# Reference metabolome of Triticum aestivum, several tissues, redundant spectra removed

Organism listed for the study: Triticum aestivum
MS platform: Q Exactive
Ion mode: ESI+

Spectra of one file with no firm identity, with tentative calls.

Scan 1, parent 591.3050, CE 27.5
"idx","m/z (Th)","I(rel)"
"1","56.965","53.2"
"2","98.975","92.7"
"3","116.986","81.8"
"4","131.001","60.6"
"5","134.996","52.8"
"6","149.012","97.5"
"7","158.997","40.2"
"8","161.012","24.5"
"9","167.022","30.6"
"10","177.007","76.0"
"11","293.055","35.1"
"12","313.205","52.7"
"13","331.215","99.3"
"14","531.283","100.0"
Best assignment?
Losses from the precursor: C2H4O2 to 531.283. No confident formula. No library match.

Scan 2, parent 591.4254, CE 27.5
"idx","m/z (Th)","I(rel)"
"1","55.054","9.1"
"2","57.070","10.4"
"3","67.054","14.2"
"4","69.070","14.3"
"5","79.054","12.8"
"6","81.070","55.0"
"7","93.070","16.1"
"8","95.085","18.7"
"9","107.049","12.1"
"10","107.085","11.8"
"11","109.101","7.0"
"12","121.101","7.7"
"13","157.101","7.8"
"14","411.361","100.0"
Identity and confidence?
[M+H]+ of C35H58O7; a weak lead is CCC(CCC(C)C1CCC2C3C(=O)C=C4CC(OC5OC(CO)C(O)C(O)C5O)CCC4(C)C3CCC12C)C(C)C or something close to it. Likely class: Steroids and steroid derivatives.
Possible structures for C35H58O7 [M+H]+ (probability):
CCC(CCC(C)C1CCC2C3C(=O)C=C4CC(OC5OC(CO)C(O)C(O)C5O)CCC4(C)C3CCC12C)C(C)C: 0.64
something else: 0.36
Peaks:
411.361 = C29H47O+
157.101 = C12H13+
121.101 = C9H13+
109.101 = C8H13+
107.085 = C8H11+
107.049 = C7H7O+
95.085 = C7H11+
93.070 = C7H9+
81.070 = C6H9+
79.054 = C6H7+
69.070 = C5H9+
67.054 = C5H7+
57.070 = C4H9+
55.054 = C4H7+

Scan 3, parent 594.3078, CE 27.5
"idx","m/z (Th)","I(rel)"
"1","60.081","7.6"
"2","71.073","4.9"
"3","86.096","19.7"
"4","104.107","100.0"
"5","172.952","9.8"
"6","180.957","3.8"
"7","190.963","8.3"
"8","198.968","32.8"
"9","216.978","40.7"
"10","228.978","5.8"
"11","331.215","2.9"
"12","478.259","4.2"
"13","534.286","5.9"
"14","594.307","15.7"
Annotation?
Low-mass fragments fit 104.107 C5H14NO+, 86.096 C5H12N+, 60.081 C3H10N+. Often a marker: 104.107 (choline), 86.096 (leucine or isoleucine immonium); isomers are possible. No confident formula. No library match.

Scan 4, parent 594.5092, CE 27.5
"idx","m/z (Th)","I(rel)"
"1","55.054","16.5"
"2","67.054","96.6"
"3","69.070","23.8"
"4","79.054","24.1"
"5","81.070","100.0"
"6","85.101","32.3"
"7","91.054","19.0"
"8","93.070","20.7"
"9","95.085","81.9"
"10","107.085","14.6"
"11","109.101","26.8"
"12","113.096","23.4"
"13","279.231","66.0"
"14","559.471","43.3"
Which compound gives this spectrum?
Ion C36H68NO5+, likely [M+NH4]+ of C36H64O5; structure open.
Peaks:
559.471 = C36H63O4+ (H2O + NH3 lost)
279.231 = C18H31O2+
113.096 = C7H13O+
109.101 = C8H13+
107.085 = C8H11+
95.085 = C7H11+
93.070 = C7H9+
91.054 = C7H7+
85.101 = C6H13+
81.070 = C6H9+
79.054 = C6H7+
69.070 = C5H9+
67.054 = C5H7+
55.054 = C4H7+

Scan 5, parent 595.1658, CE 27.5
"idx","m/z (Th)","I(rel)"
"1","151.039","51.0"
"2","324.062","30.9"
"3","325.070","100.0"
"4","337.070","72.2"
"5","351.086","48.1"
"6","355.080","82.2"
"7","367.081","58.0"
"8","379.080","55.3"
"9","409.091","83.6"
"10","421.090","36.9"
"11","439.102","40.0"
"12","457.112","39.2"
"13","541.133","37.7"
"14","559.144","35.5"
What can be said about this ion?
Losses from the precursor: 2 H2O to 559.144, 3 H2O to 541.133. No confident formula. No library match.

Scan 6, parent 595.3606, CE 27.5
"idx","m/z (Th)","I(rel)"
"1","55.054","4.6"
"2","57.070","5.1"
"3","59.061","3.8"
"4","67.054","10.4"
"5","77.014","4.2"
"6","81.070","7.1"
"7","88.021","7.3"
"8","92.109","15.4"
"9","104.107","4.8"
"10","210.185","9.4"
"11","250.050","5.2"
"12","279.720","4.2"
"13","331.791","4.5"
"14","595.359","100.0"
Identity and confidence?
Low-mass fragments fit 104.107 C5H14NO+, 81.070 C6H9+, 67.054 C5H7+, 59.061 C2H7N2+, 57.070 C4H9+, 55.054 C4H7+. Often a marker: 104.107 (choline); isomers are possible. No confident formula. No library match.

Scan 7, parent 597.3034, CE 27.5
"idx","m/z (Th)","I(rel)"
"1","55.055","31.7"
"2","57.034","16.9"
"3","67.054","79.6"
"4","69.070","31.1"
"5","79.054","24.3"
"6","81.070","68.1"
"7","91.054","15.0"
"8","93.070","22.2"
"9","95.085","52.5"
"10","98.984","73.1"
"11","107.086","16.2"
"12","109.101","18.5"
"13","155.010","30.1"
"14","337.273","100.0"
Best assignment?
Tentatively the lipid LPI 18:2 (C27H49O12P, [M+H]+).
Peaks:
337.273 = C21H37O3+
155.010 = C3H8O5P+
109.101 = C8H13+
107.086 = C8H11+
98.984 = H4O4P+
95.085 = C7H11+
93.070 = C7H9+
91.054 = C7H7+
81.070 = C6H9+
79.054 = C6H7+
69.070 = C5H9+
67.054 = C5H7+
57.034 = C3H5O+
55.055 = C4H7+

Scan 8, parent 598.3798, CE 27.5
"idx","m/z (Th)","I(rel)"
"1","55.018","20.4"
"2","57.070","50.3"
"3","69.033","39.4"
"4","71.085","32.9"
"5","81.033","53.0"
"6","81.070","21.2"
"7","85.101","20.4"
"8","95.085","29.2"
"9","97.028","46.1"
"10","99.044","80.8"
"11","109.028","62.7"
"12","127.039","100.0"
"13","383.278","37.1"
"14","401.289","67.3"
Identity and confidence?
[M+NH4]+ of C28H52O12; a weak lead is alpha,alpha'-Trehalose 6-palmitate, CCCCCCCCCCCCCCCC(=O)OCC1OC(OC2OC(CO)C(O)C(O)C2O)C(O)C(O)C1O or something close to it.
Peaks:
401.289 = C22H41O6+
127.039 = C6H7O3+
109.028 = C6H5O2+
99.044 = C5H7O2+
97.028 = C5H5O2+
95.085 = C7H11+
85.101 = C6H13+
81.070 = C6H9+
81.033 = C5H5O+
71.085 = C5H11+
69.033 = C4H5O+
57.070 = C4H9+
55.018 = C3H3O+

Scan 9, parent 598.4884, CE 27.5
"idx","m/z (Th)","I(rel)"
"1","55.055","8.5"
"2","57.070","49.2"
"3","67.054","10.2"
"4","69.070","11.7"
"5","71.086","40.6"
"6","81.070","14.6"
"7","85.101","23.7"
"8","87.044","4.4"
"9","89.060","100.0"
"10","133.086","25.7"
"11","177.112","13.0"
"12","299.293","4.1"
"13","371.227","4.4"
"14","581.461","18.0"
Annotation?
[M+NH4]+ of C31H64O9; a weak lead is CCCCCCCCCCCCCCCOCCOCCOCCOCCOCCOCCOCCOCCO or something close to it.
Possible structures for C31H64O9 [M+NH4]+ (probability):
CCCCCCCCCCCCCCCOCCOCCOCCOCCOCCOCCOCCOCCO: 0.62
something else: 0.38
Peaks:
581.461 = C31H65O9+ (NH3 lost)
371.227 = C16H35O9+
299.293 = C19H39O2+
87.044 = C4H7O2+
85.101 = C6H13+
81.070 = C6H9+
71.086 = C5H11+
69.070 = C5H9+
67.054 = C5H7+
57.070 = C4H9+
55.055 = C4H7+

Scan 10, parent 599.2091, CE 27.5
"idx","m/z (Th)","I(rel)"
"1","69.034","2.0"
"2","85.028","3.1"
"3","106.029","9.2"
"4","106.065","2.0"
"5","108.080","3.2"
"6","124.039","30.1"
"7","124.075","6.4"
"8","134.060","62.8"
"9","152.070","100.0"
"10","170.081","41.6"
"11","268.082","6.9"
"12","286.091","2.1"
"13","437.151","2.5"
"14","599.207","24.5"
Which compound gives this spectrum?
Low-mass fragments fit 170.081 C8H12NO3+, 152.070 C8H10NO2+, 124.075 C7H10NO+, 124.039 C6H6NO2+. No confident formula. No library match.

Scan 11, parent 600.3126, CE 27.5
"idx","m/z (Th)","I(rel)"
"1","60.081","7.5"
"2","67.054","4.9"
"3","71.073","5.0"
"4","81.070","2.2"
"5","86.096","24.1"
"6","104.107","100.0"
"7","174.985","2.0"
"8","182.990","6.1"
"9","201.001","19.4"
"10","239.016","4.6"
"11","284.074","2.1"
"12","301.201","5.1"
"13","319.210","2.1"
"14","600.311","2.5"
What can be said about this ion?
Low-mass fragments fit 104.107 C5H14NO+, 86.096 C5H12N+, 60.081 C3H10N+. Often a marker: 104.107 (choline), 86.096 (leucine or isoleucine immonium); isomers are possible. No confident formula. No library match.

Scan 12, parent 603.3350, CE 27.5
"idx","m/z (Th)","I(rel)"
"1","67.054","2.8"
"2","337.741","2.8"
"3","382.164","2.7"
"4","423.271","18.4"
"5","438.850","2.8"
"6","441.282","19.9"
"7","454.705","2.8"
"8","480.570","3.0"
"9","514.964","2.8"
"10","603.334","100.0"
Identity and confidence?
Ion formula probably C28H52NaO12+.
Possible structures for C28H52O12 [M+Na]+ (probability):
CCCCCCCCCCCCCCCC(=O)OCC1OC(CO)(OC2OC(CO)C(O)C(O)C2O)C(O)C1O: 0.22
CCCCCCCCCCCCCCCC(=O)OCC1OC(OC2(CO)OC(CO)C(O)C2O)C(O)C(O)C1O: 0.10
alpha,alpha'-Trehalose 6-palmitate, CCCCCCCCCCCCCCCC(=O)OCC1OC(OC2OC(CO)C(O)C(O)C2O)C(O)C(O)C1O: 0.09
CCCCCCCCCCCCCCCC(=O)OCC1(OC2OC(CO)C(O)C(O)C2O)OC(CO)C(O)C1O: 0.08
Physordinose D, CCCCCCCCCCCC(=O)OC1C(OC2(CO)OC(CO)C(O)C2O)OC(CO)C(O)C1OCC(C)C: 0.04
something else: 0.47
Peaks:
603.334 = C28H52NaO12+ precursor
441.282 = C22H42NaO7+
423.271 = C22H40NaO6+
67.054 = C5H7+

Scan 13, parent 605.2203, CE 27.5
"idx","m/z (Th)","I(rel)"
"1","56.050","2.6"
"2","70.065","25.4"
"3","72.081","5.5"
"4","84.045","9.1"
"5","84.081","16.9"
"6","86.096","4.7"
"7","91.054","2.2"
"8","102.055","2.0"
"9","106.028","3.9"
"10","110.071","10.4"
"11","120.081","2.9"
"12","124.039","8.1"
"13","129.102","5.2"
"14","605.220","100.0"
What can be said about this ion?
Low-mass fragments fit 129.102 C6H13N2O+, 124.039 C6H6NO2+, 120.081 C8H10N+, 110.071 C5H8N3+, 102.055 C4H8NO2+, 91.054 C7H7+, 86.096 C5H12N+, 84.081 C5H10N+, 84.045 C4H6NO+, 72.081 C4H10N+, 70.065 C4H8N+, 56.050 C3H6N+. Often a marker: 110.071 (histidine immonium), 86.096 (leucine or isoleucine immonium), 84.081 (lysine or pipecolate immonium); isomers are possible. Ranked ion formulas (unconfirmed): C26H33N6O11+, score 0.09. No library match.

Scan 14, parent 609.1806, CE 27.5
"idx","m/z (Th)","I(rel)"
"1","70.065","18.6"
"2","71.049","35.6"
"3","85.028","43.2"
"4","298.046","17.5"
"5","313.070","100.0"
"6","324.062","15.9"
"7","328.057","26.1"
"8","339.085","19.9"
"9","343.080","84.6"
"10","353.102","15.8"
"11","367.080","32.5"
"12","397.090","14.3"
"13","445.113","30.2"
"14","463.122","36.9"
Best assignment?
Losses from the precursor: C6H10O4 to 463.122. Low-mass fragments fit 85.028 C4H5O2+, 71.049 C4H7O+, 70.065 C4H8N+. Often a marker: 70.065 (proline immonium); isomers are possible. No confident formula. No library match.

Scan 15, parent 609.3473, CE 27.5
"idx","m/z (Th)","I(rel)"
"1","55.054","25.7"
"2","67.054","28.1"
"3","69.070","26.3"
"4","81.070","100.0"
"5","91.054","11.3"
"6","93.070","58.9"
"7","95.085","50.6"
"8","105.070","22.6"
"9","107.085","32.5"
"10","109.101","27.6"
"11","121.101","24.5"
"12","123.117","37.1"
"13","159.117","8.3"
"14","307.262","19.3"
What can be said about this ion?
Ion C29H53O13+, likely [M+H]+ of C29H52O13; structure open.
Peaks:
307.262 = C20H35O2+
159.117 = C12H15+
123.117 = C9H15+
121.101 = C9H13+
109.101 = C8H13+
107.085 = C8H11+
105.070 = C8H9+
95.085 = C7H11+
93.070 = C7H9+
91.054 = C7H7+
81.070 = C6H9+
69.070 = C5H9+
67.054 = C5H7+
55.054 = C4H7+
